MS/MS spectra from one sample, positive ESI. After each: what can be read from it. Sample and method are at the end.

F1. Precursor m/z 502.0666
* 85.0288 -> 7 [C4H5O2+],
* 141.0160 -> 9,
* 159.0292 -> 6 [C6H7O5+],
* 167.0735 -> 14 [C12H9N+•],
* 230.0372 -> 84 [C13H9ClNO+],
* 231.0444 -> 100,
* 232.0349 -> 24,
* 233.0445 -> 21 [C12H9O5+],
* 234.0488 -> 6,
* 266.0146 -> 49 [C13H10Cl2NO+],
* 268.0146 -> 25 [C9H12Cl2NO4+],
* 294.0054 -> 13 [C11H12Cl2O5+•],
* 296.0080 -> 11 [C10H12Cl2NO5+],
* 326.0358 -> 22 [C15H14Cl2NO3+],
* 328.0347 -> 37 [C11H16Cl2NO6+],
* 470.0395 -> 20 [C20H18Cl2NO8+],
* 471.0440 -> 7,
* 502.0686 -> 51 [C21H22Cl2NO9+ (precursor)]
Interpretation: Best ion formula, uncertain: C21H22Cl2NO9+. Estimated probability 0.53. It comes off at 313 s.
Structure candidates for C21H21Cl2NO9 [M+H]+, most likely first: 11% COC(=O)Cc1cc(OC2OC(C(=O)O)C(O)C(O)C2O)ccc1Nc1c(Cl)cccc1Cl (in silico); 89% other

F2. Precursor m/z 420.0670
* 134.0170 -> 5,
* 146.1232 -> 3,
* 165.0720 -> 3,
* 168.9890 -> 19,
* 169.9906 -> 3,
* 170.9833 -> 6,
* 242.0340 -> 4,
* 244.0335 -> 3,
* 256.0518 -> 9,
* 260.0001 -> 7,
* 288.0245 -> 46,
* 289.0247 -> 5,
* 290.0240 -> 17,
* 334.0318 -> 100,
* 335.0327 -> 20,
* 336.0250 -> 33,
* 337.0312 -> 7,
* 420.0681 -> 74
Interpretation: Candidate ion formulas, none certain: C15H16F2N3O7S+, score 0.14. Losses from the precursor: C5H8O4 to 288.0245. It comes off at 309 s.

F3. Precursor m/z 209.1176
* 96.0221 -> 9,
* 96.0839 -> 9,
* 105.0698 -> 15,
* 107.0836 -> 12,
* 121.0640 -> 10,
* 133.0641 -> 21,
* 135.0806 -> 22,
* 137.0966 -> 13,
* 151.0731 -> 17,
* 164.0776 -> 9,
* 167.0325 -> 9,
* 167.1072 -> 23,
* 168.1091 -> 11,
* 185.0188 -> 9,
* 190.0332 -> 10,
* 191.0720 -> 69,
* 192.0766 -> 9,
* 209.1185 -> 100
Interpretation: The ion is C12H17O3+. It comes off at 293 s.

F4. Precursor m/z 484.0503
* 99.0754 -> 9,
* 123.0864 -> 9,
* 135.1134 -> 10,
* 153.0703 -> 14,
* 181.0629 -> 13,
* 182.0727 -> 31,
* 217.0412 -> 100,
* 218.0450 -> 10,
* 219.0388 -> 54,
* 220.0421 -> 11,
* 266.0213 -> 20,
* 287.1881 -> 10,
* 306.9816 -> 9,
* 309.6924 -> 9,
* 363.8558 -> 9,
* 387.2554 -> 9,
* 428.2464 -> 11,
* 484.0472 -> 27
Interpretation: Low-mass fragments fit 135.1134 C5H15N2O2+. It comes off at 291 s.

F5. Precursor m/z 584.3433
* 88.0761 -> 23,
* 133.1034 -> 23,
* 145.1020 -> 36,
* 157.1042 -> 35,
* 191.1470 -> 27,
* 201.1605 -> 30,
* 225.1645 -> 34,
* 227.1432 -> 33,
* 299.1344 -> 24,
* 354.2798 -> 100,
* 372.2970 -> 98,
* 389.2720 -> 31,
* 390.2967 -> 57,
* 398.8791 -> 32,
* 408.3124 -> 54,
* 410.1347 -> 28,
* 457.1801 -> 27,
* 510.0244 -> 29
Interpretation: Best ion formula, uncertain: C30H50NO10+. It comes off at 283 s.

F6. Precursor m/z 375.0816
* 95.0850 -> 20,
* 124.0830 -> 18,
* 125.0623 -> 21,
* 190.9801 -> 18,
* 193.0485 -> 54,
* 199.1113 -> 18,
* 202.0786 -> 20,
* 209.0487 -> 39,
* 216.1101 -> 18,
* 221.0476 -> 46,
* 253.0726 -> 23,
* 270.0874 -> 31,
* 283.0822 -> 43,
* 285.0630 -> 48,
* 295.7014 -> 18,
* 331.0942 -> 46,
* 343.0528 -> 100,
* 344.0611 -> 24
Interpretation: Low-mass fragments fit 95.0850 C7H11+. It comes off at 269 s.

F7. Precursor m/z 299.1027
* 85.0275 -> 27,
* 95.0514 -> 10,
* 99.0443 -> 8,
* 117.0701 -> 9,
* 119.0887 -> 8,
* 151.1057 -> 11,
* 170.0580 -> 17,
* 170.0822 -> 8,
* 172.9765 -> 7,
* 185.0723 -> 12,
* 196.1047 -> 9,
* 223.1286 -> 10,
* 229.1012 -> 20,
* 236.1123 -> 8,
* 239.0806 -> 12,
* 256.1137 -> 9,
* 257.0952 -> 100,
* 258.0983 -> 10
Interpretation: Losses from the precursor: C2H4O2 to 239.0806. Low-mass fragments fit 170.0822 C8H12NO3+, 117.0701 C9H9+, 99.0443 C5H7O2+. It comes off at 285 s.

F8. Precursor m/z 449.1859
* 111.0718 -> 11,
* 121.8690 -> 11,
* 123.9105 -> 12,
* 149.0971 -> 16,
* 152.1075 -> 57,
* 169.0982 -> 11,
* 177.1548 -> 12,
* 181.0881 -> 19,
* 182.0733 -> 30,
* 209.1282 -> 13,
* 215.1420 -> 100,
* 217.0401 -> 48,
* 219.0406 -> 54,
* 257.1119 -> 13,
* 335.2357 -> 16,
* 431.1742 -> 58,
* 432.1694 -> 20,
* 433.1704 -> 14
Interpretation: Candidate ion formulas, none certain: C21H29N4O5S+, score 0.32. Losses from the precursor: H2O to 431.1742. Low-mass fragments fit 152.1075 C9H14NO+, 149.0971 C10H13O+. It comes off at 285 s.

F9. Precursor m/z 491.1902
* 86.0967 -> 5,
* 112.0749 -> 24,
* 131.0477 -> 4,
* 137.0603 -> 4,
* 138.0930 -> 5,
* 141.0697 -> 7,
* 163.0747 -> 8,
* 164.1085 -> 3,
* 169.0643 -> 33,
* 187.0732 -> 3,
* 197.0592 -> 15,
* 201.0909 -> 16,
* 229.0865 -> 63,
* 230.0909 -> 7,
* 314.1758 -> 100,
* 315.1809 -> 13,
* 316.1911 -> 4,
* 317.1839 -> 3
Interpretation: Low-mass fragments fit 141.0697 C11H9+, 86.0967 C5H12N+. It comes off at 295 s.

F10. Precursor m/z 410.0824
* 181.0649 -> 9 [C13H9O+],
* 182.0726 -> 14 [C10H13ClN+],
* 183.0761 -> 2,
* 217.0419 -> 100 [C13H10ClO+],
* 218.0446 -> 12,
* 219.0389 -> 26
Interpretation: Best ion formula, uncertain: C19H21ClNO5S+. Class: Benzene and substituted derivatives. Estimated probability 0.60. It comes off at 287 s.

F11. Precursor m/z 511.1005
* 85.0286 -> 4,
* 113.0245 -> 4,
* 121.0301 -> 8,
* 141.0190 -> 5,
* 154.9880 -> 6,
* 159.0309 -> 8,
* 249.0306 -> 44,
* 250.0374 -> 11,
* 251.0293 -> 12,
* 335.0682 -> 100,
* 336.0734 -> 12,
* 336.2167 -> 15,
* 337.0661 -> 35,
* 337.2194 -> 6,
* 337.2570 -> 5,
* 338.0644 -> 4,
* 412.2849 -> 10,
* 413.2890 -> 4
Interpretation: Losses from the precursor: C6H8O6 to 335.0682. Low-mass fragments fit 141.0190 C6H5O4+. It comes off at 278 s.

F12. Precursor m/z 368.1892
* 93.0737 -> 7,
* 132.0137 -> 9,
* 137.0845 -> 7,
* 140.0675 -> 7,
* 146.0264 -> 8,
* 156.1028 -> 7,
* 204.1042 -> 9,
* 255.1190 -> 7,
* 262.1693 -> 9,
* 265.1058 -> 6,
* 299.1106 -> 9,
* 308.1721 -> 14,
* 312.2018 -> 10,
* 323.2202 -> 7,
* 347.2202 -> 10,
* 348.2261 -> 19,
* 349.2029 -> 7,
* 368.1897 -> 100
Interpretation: Low-mass fragments fit 156.1028 C8H14NO2+. It comes off at 341 s.

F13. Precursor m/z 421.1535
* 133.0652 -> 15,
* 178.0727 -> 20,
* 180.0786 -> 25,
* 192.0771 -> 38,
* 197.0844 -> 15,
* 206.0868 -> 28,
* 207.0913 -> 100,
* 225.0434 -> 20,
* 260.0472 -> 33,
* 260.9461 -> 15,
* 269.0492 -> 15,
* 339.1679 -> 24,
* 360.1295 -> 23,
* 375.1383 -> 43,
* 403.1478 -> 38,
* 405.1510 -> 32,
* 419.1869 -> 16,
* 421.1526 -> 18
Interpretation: Tentatively Losartan Carboxaldehyde, CCCCc1nc(Cl)c(C=O)n1Cc1ccc(-c2ccccc2-c2nn[nH]n2)cc1 (C22H21ClN6O, [M+H]+). It comes off at 293 s.

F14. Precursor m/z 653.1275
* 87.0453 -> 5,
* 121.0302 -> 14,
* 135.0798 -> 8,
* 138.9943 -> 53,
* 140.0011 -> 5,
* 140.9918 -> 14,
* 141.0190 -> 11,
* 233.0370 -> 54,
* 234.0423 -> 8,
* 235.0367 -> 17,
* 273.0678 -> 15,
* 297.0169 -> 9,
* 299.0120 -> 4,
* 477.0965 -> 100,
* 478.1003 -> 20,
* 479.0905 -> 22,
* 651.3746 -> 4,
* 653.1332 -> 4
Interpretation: Losses from the precursor: C6H8O6 to 477.0965. Low-mass fragments fit 141.0190 C6H5O4+. It comes off at 341 s.

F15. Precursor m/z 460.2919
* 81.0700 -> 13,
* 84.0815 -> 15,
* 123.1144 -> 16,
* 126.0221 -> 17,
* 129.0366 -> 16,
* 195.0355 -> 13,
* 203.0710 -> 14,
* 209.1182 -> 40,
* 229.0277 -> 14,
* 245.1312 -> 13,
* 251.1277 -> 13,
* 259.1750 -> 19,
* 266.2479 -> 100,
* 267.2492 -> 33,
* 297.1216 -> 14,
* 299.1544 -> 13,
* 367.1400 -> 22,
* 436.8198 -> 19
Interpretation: Low-mass fragments fit 84.0815 C5H10N+, 81.0700 C6H9+. Often a marker: 84.0815 (lysine or pipecolate immonium); isomers are possible. It comes off at 332 s.

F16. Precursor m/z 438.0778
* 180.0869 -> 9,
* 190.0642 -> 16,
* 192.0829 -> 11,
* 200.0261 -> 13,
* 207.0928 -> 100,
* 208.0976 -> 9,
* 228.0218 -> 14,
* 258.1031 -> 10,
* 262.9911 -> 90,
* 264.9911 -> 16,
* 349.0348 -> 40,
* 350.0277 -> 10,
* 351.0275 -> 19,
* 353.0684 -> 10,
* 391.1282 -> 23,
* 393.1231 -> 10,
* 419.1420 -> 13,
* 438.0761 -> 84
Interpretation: Unassigned. It comes off at 275 s.

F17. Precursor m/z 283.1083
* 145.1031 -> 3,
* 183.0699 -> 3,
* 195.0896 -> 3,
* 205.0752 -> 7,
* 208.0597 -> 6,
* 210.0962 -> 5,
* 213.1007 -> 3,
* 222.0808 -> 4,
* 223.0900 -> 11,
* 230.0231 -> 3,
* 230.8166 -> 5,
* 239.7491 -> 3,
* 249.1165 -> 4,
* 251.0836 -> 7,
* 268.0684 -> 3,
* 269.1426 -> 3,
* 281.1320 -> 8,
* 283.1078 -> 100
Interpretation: The ion is C16H15N2O3+. This scan alone may not settle the call. It comes off at 271 s.

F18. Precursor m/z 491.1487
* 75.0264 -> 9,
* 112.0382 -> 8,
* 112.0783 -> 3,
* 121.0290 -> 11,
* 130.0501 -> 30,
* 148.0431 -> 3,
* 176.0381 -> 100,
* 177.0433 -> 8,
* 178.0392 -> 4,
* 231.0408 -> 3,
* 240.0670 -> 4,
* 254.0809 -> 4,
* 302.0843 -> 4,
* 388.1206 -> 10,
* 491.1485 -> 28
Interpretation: Low-mass fragments fit 130.0501 C5H8NO3+. It comes off at 289 s.

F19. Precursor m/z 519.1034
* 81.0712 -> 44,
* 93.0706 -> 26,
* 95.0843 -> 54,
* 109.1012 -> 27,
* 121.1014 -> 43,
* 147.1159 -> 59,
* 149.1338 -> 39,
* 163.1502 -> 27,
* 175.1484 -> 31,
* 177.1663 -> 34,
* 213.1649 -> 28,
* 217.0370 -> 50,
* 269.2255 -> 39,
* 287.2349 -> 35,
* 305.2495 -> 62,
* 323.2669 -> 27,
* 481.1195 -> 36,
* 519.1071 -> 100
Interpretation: Low-mass fragments fit 121.1014 C9H13+, 109.1012 C8H13+, 93.0706 C7H9+. It comes off at 310 s.

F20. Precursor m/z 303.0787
* 165.0695 -> 3,
* 181.0655 -> 20 [C13H9O+],
* 182.0728 -> 25 [C13H10O+•],
* 183.0762 -> 5,
* 217.0418 -> 100 [C13H10ClO+],
* 218.0461 -> 19,
* 219.0371 -> 22,
* 303.0797 -> 6 [C17H16ClO3+ (precursor)]
Interpretation: Best ion formula, uncertain: C17H16ClO3+. Estimated probability 0.77. It comes off at 309 s.
Structure candidates for C17H17ClO4 [M+H-H2O]+, most likely first: 30% Fenirofibrate, CC(C)(Oc1ccc(C(O)c2ccc(Cl)cc2)cc1)C(=O)O; 70% other

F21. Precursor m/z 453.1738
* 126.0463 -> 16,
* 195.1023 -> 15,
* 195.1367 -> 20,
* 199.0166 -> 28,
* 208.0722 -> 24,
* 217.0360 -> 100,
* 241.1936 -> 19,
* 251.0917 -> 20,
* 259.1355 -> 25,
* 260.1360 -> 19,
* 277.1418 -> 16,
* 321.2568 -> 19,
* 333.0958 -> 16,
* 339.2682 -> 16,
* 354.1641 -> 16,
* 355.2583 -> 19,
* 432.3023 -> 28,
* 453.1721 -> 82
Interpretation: Losses from the precursor: C6H8O6 to 277.1418. It comes off at 314 s.

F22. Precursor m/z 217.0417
* 129.9615 -> 3,
* 133.9301 -> 3,
* 134.9765 -> 3,
* 144.9840 -> 3,
* 153.0695 -> 10 [C12H9+],
* 159.1193 -> 3,
* 161.0604 -> 4,
* 163.1098 -> 3,
* 168.0454 -> 3,
* 181.0638 -> 20,
* 182.0740 -> 43 [C13H10O+•],
* 183.0165 -> 3,
* 183.0581 -> 4,
* 183.0757 -> 4,
* 195.0229 -> 4,
* 195.0768 -> 3,
* 210.0692 -> 4,
* 217.0421 -> 100 [C13H10ClO+ (precursor)]
Interpretation: Best ion formula, uncertain: C13H10ClO+. Estimated probability 0.80. It comes off at 289 s.

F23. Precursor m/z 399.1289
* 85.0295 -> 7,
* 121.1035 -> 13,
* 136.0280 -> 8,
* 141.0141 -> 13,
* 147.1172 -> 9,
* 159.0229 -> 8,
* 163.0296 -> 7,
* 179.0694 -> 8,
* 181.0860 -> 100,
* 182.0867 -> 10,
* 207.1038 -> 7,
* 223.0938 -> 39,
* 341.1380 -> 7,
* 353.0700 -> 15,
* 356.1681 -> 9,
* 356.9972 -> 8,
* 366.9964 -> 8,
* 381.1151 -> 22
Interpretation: Best ion formula, uncertain: C18H23O10+. It comes off at 272 s.

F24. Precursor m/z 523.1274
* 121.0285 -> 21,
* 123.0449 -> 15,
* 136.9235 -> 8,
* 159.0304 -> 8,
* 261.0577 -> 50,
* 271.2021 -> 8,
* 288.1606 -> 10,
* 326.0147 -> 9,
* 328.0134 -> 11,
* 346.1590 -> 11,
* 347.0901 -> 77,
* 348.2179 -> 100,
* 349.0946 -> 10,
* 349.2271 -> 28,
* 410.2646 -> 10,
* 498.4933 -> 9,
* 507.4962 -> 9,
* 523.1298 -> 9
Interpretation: Low-mass fragments fit 123.0449 C7H7O2+. It comes off at 276 s.

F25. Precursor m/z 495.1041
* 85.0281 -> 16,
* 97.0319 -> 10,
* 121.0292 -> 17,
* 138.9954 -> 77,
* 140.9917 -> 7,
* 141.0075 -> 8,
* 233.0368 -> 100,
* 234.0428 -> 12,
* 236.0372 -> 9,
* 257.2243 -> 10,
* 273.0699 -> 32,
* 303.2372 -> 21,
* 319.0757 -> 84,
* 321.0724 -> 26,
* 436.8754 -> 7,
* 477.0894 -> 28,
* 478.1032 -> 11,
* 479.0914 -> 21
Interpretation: Best ion formula, uncertain: C23H24ClO10+. This scan alone may not settle the call. It comes off at 333 s.

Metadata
Source: Homo sapiens
Mass spectrometer: maXis 4G
Preparation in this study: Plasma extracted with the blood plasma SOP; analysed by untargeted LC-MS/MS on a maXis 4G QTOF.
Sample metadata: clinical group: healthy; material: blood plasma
Title: Nobel twin study blood plasma
